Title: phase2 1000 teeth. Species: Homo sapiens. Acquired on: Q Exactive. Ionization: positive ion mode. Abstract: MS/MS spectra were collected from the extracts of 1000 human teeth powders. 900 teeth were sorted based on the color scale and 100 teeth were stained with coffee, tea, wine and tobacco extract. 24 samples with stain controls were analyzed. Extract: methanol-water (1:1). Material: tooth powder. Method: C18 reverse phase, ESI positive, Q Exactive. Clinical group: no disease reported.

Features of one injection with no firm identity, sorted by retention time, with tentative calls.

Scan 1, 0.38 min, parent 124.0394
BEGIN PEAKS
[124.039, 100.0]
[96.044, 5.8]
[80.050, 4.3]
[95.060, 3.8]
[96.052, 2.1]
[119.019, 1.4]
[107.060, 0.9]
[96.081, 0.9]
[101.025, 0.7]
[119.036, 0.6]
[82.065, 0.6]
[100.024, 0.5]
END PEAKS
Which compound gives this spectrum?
[M+H]+ of C6H5NO2; best candidate, uncertain: nicotinic acid, O=C(O)c1cccnc1.

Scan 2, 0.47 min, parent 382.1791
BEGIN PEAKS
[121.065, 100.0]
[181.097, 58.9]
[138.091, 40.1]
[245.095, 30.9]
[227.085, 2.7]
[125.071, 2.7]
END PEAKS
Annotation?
C18H28N3O4S+; most likely C18H27N3O4S as [M+H]+. No structure assigned.
Annotated peaks: 121.065 C8H9O+; 138.091 C8H12NO+; 181.097 C9H13N2O2+; 245.095 C10H17N2O3S+

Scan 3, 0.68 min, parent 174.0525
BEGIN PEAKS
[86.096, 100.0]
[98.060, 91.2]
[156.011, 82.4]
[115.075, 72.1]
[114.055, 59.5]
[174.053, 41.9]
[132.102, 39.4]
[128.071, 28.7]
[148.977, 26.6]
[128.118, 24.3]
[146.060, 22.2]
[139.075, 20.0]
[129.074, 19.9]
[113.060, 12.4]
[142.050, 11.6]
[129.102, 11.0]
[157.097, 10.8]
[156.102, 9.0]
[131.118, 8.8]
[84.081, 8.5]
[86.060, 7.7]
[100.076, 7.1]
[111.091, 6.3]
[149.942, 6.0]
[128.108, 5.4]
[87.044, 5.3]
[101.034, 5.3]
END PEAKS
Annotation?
Small ions: 113.060 C6H9O2+, 98.060 C5H8NO+, 86.060 C4H8NO+.

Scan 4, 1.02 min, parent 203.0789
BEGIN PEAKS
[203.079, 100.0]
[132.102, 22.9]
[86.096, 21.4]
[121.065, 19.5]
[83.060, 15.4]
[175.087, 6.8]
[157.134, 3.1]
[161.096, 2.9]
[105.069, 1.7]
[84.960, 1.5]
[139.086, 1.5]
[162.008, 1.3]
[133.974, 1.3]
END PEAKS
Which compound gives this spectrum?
The ion is C9H12N2NaO2+. This ion alone may not settle the call.

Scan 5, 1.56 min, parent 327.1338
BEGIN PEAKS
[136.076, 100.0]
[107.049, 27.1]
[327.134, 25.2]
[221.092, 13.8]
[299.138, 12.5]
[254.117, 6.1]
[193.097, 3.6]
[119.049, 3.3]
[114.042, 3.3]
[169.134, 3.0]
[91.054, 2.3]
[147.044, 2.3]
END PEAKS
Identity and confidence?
[M+H]+ of C18H18N2O4; probably O=C1NC(Cc2ccc(O)cc2)C(=O)NC1Cc1ccc(O)cc1 or a near isomer. Likely class: Carboxylic acids and derivatives.
Annotated peaks: 107.049 C7H7O+; 136.076 C8H10NO+; 221.092 C11H13N2O3+; 254.117 C16H16NO2+ (loss of C2H3NO2); 299.138 C17H19N2O3+ (loss of CO); 327.134 C18H19N2O4+ precursor
Structure candidates for C18H18N2O4 [M+H]+, most likely first: O=C1NC(Cc2ccc(O)cc2)C(=O)NC1Cc1ccc(O)cc1, p=0.79; none of these, p=0.21

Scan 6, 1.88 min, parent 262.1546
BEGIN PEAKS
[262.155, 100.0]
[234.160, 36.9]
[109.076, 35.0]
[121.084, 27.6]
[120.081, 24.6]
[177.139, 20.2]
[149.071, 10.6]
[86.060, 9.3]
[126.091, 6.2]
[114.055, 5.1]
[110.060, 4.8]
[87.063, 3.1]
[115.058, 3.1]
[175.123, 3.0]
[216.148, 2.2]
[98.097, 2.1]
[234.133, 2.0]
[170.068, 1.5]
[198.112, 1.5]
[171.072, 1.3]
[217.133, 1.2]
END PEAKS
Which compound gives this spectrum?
C14H20N3O2+; most likely C14H19N3O2 as [M+H]+. No structure assigned.
Annotated peaks: 86.060 C4H8NO+; 98.097 C6H12N+; 109.076 C6H9N2+; 110.060 C6H8NO+; 114.055 C5H8NO2+; 120.081 C8H10N+; 126.091 C7H12NO+; 149.071 C8H9N2O+; 175.123 C11H15N2+ (loss of C3H5NO2); 177.139 C11H17N2+ (loss of C3H3NO2); 216.148 C13H18N3+ (loss of CH2O2); 234.160 C13H20N3O+ (loss of CO); 262.155 C14H20N3O2+ precursor
Structure candidates for C14H19N3O2 [M+H]+, most likely first: CC(C)CC1C(=O)NCC(=O)N1Cc1ccccn1, p=0.06; 6,6-diethyl-1-(pyridin-2-ylmethyl)piperazine-2,5-dione, CCC1(CC)C(=O)NCC(=O)N1Cc1ccccn1, p=0.04; 6-butan-2-yl-1-(pyridin-2-ylmethyl)piperazine-2,5-dione, CCC(C)C1C(=O)NCC(=O)N1Cc1ccccn1, p=0.03; none of these, p=0.87

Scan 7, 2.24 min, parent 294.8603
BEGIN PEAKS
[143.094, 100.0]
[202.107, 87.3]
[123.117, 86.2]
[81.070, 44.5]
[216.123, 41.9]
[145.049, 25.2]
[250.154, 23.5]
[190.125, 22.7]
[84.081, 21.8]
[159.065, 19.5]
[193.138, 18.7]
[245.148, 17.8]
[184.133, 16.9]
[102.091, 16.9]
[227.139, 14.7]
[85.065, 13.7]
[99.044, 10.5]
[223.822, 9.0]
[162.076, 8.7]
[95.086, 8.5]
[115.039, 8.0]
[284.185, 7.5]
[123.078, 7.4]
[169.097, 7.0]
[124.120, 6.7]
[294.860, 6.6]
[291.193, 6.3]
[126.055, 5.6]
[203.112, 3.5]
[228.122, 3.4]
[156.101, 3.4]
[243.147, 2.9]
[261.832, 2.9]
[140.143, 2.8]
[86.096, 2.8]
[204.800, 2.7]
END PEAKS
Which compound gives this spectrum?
Small ions: 85.065 C5H9O+, 84.081 C5H10N+, 81.070 C6H9+. Often a marker: 84.081 (lysine or pipecolate immonium); isomers are possible.

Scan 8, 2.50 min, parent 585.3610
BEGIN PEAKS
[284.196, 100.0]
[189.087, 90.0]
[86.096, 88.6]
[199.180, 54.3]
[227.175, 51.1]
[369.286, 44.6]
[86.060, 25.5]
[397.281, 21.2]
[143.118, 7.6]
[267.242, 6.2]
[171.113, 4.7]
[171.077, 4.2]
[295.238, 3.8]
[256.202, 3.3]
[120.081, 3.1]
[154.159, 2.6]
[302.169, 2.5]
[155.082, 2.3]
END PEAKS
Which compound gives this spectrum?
Tentative composition C27H49N6O8+.
Annotated peaks: 86.060 C4H8NO+; 86.096 C5H12N+; 143.118 C7H15N2O+; 171.077 C7H11N2O3+; 171.113 C8H15N2O2+; 189.087 C7H13N2O4+; 199.180 C11H23N2O+; 227.175 C12H23N2O2+; 284.196 C14H26N3O3+; 369.286 C19H37N4O3+; 397.281 C20H37N4O4+

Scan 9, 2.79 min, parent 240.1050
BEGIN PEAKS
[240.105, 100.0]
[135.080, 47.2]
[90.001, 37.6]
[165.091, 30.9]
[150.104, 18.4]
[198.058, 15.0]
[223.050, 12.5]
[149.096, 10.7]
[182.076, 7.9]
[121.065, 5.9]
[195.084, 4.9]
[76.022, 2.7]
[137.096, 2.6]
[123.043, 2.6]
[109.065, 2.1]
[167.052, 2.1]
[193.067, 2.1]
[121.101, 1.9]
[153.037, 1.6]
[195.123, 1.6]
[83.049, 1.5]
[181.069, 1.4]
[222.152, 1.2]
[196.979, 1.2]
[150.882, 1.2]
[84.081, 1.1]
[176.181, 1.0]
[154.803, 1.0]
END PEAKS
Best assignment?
Tentative composition C12H18NO2S+.
Annotated peaks: 76.022 C2H6NS+; 90.001 C2H4NOS+; 109.065 C7H9O+; 121.065 C8H9O+; 121.101 C9H13+; 123.043 C7H7O2+; 135.080 C9H11O+; 137.096 C9H13O+; 149.096 C10H13O+ (loss of C2H5NOS); 150.104 C10H14O+•; 165.091 C10H13O2+ (loss of C2H5NS); 167.052 C9H11OS+ (loss of C3H7NO); 182.076 C10H14OS+•; 195.084 C11H15OS+ (loss of CH3NO); 198.058 C9H12NO2S+ (loss of C3H6); 240.105 C12H18NO2S+ precursor

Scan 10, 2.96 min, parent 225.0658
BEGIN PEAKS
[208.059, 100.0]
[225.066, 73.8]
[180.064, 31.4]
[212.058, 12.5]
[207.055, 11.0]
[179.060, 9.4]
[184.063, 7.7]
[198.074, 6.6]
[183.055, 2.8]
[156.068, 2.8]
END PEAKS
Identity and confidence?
Likely phenazine-1-carboxylic acid, O=C(O)c1cccc2nc3ccccc3nc12 (C13H8N2O2, [M+H]+).

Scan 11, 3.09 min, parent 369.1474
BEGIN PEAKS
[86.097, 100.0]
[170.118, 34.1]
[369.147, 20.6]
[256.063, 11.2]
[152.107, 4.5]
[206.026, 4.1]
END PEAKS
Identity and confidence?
Formula candidates: C17H25N2O5S+ 0.76. If right, neutral C17H24N2O5S, [M+H]+. Assuming C17H25N2O5S+: peaks explained: 256.063 C11H14NO4S+, 206.026 C10H8NO2S+, 170.118 C9H16NO2+, 152.107 C9H14NO+, 86.097 C5H12N+.

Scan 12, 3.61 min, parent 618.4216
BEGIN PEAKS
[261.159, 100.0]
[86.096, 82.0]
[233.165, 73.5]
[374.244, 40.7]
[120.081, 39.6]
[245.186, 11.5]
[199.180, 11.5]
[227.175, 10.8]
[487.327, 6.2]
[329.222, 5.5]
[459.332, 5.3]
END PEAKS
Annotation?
[M+H]+ of C33H55N5O6; a weak lead is CC(C)CC(N)C(=O)NC(Cc1ccccc1)C(=O)NC(CC(C)C)C(=O)NC(CC(C)C)C(=O)NC(CC(C)C)C(=O)O or something close to it.
Annotated peaks: 86.096 C5H12N+; 120.081 C8H10N+; 199.180 C11H23N2O+; 227.175 C12H23N2O2+; 233.165 C14H21N2O+; 245.186 C12H25N2O3+; 261.159 C15H21N2O2+; 329.222 C20H29N2O2+; 374.244 C21H32N3O3+; 459.332 C26H43N4O3+; 487.327 C27H43N4O4+

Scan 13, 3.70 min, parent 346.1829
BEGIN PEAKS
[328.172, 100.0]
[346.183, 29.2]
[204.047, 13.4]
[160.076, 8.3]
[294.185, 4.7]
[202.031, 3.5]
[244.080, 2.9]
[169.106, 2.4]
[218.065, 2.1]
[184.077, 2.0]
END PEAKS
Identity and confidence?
Tentative composition C20H28NO2S+.
Annotated peaks: 160.076 C10H10NO+; 204.047 C11H10NOS+; 294.185 C20H24NO+ (loss of H4OS); 328.172 C20H26NOS+ (loss of H2O); 346.183 C20H28NO2S+ precursor

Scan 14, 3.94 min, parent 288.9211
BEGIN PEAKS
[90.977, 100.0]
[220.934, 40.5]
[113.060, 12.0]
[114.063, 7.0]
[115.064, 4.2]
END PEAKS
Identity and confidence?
Likely inorganic or metal-containing ion.

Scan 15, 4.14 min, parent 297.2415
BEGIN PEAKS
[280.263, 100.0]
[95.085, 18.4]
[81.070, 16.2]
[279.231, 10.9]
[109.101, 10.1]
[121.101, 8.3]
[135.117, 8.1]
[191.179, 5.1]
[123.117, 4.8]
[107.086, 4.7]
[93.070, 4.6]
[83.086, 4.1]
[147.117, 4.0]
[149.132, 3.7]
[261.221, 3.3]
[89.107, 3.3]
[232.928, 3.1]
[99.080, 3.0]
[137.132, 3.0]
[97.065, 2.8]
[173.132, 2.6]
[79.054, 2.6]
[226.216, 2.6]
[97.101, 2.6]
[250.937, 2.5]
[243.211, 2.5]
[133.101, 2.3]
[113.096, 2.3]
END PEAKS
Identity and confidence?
The ion is C18H33O3+.

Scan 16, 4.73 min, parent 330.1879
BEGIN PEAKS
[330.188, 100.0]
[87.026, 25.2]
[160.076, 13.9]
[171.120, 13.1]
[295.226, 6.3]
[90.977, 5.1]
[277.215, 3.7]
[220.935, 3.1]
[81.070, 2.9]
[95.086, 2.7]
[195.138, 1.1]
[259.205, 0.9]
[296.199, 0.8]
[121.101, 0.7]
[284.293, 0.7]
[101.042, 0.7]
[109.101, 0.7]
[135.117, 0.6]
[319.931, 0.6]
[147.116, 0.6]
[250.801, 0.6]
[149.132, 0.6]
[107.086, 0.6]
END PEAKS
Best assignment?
Small ions: 95.086 C7H11+, 81.070 C6H9+. Formula candidates: C20H28NOS+ 0.41.
